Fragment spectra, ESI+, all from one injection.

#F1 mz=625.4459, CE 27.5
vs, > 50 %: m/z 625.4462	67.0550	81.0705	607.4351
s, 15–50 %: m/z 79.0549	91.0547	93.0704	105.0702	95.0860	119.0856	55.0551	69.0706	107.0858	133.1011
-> Best ion formula, uncertain: C39H61O6+.
Peak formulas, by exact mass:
55.0551 C4H7+
67.0550 C5H7+
69.0706 C5H9+
79.0549 C6H7+
81.0705 C6H9+
91.0547 C7H7+
93.0704 C7H9+
95.0860 C7H11+
105.0702 C8H9+
107.0858 C8H11+
119.0856 C9H11+
133.1011 C10H13+
625.4462 C39H61O6+ precursor

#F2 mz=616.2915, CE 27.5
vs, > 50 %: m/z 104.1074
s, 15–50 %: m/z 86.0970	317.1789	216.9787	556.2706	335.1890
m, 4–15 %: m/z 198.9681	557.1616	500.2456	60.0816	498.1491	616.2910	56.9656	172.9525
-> Small ions: 104.1074 C5H14NO+, 86.0970 C5H12N+. Often a marker: 104.1074 (choline); isomers are possible.

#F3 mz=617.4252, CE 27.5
vs, > 50 %: m/z 89.0602	133.0859
s, 15–50 %: m/z 71.0863	121.0649	291.2316	57.0707	85.1017	87.0446	247.2056	105.0701	91.0547
m, 4–15 %: m/z 177.1122	147.0801	93.0703
-> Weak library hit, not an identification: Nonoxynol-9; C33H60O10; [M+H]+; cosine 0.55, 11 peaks. Tentative formulas, best first: C33H61O10+ (82% of fragment height). Top candidate: [M+H]+ of C33H60O10. Under C33H61O10+: fragment formulas: 247.2056 C17H27O+, 177.1122 C8H17O4+, 147.0801 C10H11O+, 133.0859 C6H13O3+, 121.0649 C8H9O+, 105.0701 C8H9+, 93.0703 C7H9+, 91.0547 C7H7+, 89.0602 C4H9O2+, 87.0446 C4H7O2+, 85.1017 C6H13+, 71.0863 C5H11+, 57.0707 C4H9+.

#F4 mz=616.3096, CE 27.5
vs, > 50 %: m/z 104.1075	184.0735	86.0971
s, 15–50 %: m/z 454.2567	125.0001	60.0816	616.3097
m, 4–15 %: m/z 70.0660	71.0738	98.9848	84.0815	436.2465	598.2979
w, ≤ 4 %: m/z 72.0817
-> Tentative formulas, best first: C31H47NNaO10+ (73% of fragment height). Small ions: 104.1075 C5H14NO+, 86.0971 C5H12N+. Often a marker: 104.1075 (choline); isomers are possible.

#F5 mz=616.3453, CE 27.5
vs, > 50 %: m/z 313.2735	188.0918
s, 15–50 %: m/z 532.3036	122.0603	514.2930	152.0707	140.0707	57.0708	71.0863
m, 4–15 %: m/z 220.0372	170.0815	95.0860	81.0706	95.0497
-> C27H55NO12P+; most likely C27H54NO12P as [M+H]+. No structure assigned. Class: Glycerophospholipids.
Candidates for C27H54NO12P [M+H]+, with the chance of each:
CCCCCCCCCCCCCCCC(=O)OCC(O)COP(=O)(O)OCCNCC1(O)OCC(O)C(O)C1O 24%
CCCCCCCCCCCCCCCC(=O)OC(CO)COP(=O)(O)OCCNCC1(O)OCC(O)C(O)C1O 9%
other 67%
Peak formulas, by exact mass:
57.0708 C4H9+
71.0863 C5H11+
81.0706 C6H9+
95.0497 C6H7O+
95.0860 C7H11+
122.0603 C7H8NO+
140.0707 C7H10NO2+
152.0707 C8H10NO2+
170.0815 C8H12NO3+
188.0918 C8H14NO4+
220.0372 C7H11NO5P+
514.2930 C26H45NO7P+
532.3036 C26H47NO8P+ (loss of CH8O4)

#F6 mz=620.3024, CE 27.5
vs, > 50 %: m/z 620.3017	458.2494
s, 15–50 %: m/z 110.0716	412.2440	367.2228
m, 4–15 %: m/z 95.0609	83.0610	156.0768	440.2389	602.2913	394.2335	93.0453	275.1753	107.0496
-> Small ions: 156.0768 C6H10N3O2+, 110.0716 C5H8N3+, 107.0496 C7H7O+, 95.0609 C5H7N2+, 93.0453 C5H5N2+, 83.0610 C4H7N2+. Often a marker: 110.0716 (histidine immonium); isomers are possible.

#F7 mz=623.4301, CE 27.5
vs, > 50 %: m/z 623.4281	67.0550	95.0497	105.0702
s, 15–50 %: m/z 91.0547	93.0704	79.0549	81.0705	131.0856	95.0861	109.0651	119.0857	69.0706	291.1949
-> Small ions: 131.0856 C10H11+, 119.0857 C9H11+, 109.0651 C7H9O+, 105.0702 C8H9+, 95.0861 C7H11+, 95.0497 C6H7O+, 93.0704 C7H9+, 91.0547 C7H7+, 81.0705 C6H9+, 79.0549 C6H7+. Often a marker: 91.0547 (benzyl or tropylium); isomers are possible.

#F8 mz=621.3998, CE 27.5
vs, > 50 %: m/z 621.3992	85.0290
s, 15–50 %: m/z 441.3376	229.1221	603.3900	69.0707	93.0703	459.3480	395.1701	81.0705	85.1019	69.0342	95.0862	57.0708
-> C35H57O9+; most likely C35H56O9 as [M+H]+. No structure assigned.
Peak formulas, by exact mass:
57.0708 C4H9+
69.0342 C4H5O+
69.0707 C5H9+
81.0705 C6H9+
85.0290 C4H5O2+
85.1019 C6H13+
93.0703 C7H9+
95.0862 C7H11+
229.1221 C15H17O2+
395.1701 C20H27O8+
441.3376 C29H45O3+
459.3480 C29H47O4+
603.3900 C35H55O8+ (loss of H2O)
621.3992 C35H57O9+ precursor

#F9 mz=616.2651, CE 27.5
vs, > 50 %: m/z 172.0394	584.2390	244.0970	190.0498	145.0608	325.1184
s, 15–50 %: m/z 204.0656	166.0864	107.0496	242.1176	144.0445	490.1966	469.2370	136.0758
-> Tentative formulas, best first: C34H38N3O8+ (85% of fragment height). Small ions: 145.0608 C5H9N2O3+, 136.0758 C8H10NO+, 107.0496 C7H7O+. Often a marker: 136.0758 (tyrosine immonium); isomers are possible.

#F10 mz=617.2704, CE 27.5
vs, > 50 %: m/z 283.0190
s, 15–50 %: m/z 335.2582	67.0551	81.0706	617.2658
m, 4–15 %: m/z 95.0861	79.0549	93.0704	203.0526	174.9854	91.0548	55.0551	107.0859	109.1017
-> Tentatively the lipid LPI 18:3 (C27H47O12P, [M+Na]+).
Peak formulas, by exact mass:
55.0551 C4H7+
67.0551 C5H7+
79.0549 C6H7+
81.0706 C6H9+
91.0548 C7H7+
93.0704 C7H9+
95.0861 C7H11+
107.0859 C8H11+
109.1017 C8H13+
174.9854 C3H4NaO7+
203.0526 C6H12NaO6+
283.0190 C6H13NaO9P+
335.2582 C21H35O3+
617.2658 C27H47NaO12P+ precursor

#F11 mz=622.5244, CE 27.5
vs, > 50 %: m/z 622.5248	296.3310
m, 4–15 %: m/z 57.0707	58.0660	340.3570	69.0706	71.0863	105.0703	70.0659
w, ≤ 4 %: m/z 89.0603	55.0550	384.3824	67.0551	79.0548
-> Small ions: 105.0703 C8H9+, 89.0603 C4H9O2+, 71.0863 C5H11+.

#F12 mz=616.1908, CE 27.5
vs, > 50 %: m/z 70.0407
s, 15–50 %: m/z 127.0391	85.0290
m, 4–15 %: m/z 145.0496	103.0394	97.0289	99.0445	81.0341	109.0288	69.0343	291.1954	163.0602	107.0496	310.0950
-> Best ion formula, uncertain: C23H38NO16S+.
Peak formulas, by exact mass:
69.0343 C4H5O+
81.0341 C5H5O+
85.0290 C4H5O2+
97.0289 C5H5O2+
99.0445 C5H7O2+
103.0394 C4H7O3+
107.0496 C7H7O+
109.0288 C6H5O2+
127.0391 C6H7O3+
145.0496 C6H9O4+
163.0602 C6H11O5+
291.1954 C18H27O3+

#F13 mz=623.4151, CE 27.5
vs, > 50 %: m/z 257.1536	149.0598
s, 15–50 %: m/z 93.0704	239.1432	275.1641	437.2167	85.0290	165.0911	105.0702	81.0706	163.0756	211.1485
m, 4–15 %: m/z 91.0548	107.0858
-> C35H59O9+; most likely C35H58O9 as [M+H]+. No structure assigned.
Peak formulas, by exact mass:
81.0706 C6H9+
85.0290 C4H5O2+
91.0548 C7H7+
93.0704 C7H9+
105.0702 C8H9+
107.0858 C8H11+
149.0598 C9H9O2+
163.0756 C10H11O2+
165.0911 C10H13O2+
211.1485 C16H19+
239.1432 C17H19O+
257.1536 C17H21O2+
275.1641 C17H23O3+

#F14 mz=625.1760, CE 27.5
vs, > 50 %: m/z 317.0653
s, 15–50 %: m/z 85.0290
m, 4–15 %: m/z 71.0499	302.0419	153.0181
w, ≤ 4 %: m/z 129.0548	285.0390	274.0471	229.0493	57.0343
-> Composition C28H33O16+; not identified further.

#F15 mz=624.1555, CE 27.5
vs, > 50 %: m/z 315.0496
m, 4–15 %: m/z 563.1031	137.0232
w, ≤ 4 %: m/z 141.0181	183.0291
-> Composition C27H30NO16+; not identified further.

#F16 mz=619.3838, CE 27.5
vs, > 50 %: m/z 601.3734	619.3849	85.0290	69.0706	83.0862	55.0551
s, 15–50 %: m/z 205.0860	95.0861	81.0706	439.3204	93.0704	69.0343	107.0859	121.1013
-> C35H55O9+; most likely C35H54O9 as [M+H]+. No structure assigned.
Peak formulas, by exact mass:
55.0551 C4H7+
69.0343 C4H5O+
69.0706 C5H9+
81.0706 C6H9+
83.0862 C6H11+
85.0290 C4H5O2+
93.0704 C7H9+
95.0861 C7H11+
107.0859 C8H11+
121.1013 C9H13+
205.0860 C12H13O3+
601.3734 C35H53O8+ (loss of H2O)
619.3849 C35H55O9+ precursor

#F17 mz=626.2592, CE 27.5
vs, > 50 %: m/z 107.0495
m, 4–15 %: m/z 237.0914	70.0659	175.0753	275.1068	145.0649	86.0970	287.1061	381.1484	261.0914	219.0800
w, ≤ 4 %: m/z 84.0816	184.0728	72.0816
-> Small ions: 107.0495 C7H7O+, 86.0970 C5H12N+.

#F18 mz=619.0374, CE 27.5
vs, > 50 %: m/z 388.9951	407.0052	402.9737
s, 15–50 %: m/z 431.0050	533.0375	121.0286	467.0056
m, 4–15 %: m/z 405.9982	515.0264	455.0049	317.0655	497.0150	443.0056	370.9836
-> Tentative formulas, best first: C17H19N2O23+ (96% of fragment height). Neutral losses: C3H2O3 to 533.0375, C6H8O6 to 443.0056.

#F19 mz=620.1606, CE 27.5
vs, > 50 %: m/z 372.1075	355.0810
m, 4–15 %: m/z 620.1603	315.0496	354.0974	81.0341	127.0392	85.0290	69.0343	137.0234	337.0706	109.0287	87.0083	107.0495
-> Best ion formula, uncertain: C28H30NO15+.

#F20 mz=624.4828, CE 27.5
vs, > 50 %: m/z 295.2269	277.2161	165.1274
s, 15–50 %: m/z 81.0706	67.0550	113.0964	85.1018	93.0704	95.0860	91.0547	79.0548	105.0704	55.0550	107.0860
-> C36H66NO7+; most likely C36H62O7 as [M+NH4]+. No structure assigned.
Candidates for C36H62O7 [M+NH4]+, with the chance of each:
CCCCCC1OC1CC1OC1CCCCCCCC(=O)OC(=O)CCCCCCCC1OC1CC1OC1CCCCC (in silico) 8%
CCCCCC1OC1CC=CCCCCCCCC(=O)OOOC(=O)CCCCCCCC=CCC1OC1CCCCC (in silico) 3%
other 89%
Peak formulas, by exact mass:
55.0550 C4H7+
67.0550 C5H7+
79.0548 C6H7+
81.0706 C6H9+
85.1018 C6H13+
91.0547 C7H7+
93.0704 C7H9+
95.0860 C7H11+
105.0704 C8H9+
107.0860 C8H11+
113.0964 C7H13O+
165.1274 C11H17O+
277.2161 C18H29O2+
295.2269 C18H31O3+

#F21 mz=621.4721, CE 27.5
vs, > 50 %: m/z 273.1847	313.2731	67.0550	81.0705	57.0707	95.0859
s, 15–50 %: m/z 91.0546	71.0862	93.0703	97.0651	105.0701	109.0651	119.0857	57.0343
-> [M+H-H2O]+ of C37H66O8; a weak lead is CCCCCCCCCCCCCCCC(=O)OCC(CO)OC(=O)CC=CCC1C(O)CC(O)C1C=CC(O)CCCCC or something close to it.
Peak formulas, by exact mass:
57.0343 C3H5O+
57.0707 C4H9+
67.0550 C5H7+
71.0862 C5H11+
81.0705 C6H9+
91.0546 C7H7+
93.0703 C7H9+
95.0859 C7H11+
97.0651 C6H9O+
105.0701 C8H9+
109.0651 C7H9O+
119.0857 C9H11+
273.1847 C18H25O2+

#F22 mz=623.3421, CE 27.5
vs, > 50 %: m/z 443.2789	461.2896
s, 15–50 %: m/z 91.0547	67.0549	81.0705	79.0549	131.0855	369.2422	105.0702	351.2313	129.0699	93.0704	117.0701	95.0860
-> Composition C33H51O11+; not identified further.
Peak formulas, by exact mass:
67.0549 C5H7+
79.0549 C6H7+
81.0705 C6H9+
91.0547 C7H7+
93.0704 C7H9+
95.0860 C7H11+
105.0702 C8H9+
117.0701 C9H9+
129.0699 C10H9+
131.0855 C10H11+
369.2422 C24H33O3+
461.2896 C27H41O6+

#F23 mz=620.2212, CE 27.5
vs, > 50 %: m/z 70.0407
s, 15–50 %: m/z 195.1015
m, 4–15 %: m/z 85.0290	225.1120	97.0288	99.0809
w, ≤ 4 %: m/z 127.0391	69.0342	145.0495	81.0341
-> Small ions: 97.0288 C5H5O2+, 85.0290 C4H5O2+.

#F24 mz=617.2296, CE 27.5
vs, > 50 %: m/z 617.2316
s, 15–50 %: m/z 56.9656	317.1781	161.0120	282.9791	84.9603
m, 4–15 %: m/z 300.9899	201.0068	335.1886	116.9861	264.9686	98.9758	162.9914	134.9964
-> Not annotated.

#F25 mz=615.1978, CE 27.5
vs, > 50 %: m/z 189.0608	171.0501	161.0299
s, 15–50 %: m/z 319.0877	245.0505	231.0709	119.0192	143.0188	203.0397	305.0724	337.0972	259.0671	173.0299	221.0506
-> Unassigned.

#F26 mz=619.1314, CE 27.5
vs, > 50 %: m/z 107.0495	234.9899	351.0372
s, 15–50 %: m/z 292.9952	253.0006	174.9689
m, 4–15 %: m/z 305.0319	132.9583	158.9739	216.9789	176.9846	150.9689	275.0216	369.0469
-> Tentative formulas, best first: C23H34NaO14P2+ (98% of fragment height). Small ions: 107.0495 C7H7O+.

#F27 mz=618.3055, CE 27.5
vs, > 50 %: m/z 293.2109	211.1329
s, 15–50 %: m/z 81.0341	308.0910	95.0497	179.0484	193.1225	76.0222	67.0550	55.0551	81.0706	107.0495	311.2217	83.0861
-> Tentative formulas, best first: C28H48N3O10S+ (90% of fragment height). Small ions: 107.0495 C7H7O+, 95.0497 C6H7O+, 83.0861 C6H11+, 81.0706 C6H9+, 81.0341 C5H5O+.

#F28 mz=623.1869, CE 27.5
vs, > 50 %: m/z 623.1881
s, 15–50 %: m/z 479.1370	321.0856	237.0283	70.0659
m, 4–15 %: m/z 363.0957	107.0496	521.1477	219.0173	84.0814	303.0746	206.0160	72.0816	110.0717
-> Small ions: 110.0717 C5H8N3+, 107.0496 C7H7O+, 84.0814 C5H10N+. Often a marker: 84.0814 (lysine or pipecolate immonium); isomers are possible.

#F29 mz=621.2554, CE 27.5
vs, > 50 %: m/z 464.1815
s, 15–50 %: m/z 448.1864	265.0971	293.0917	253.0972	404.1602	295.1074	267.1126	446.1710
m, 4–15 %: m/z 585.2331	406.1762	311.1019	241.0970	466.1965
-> Not annotated.

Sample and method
Source given for the study: Cucurbita moschata
Instrument: Q Exactive
Study: Reference metabolome of Cucurbita moschata, several tissues, redundant spectra removed
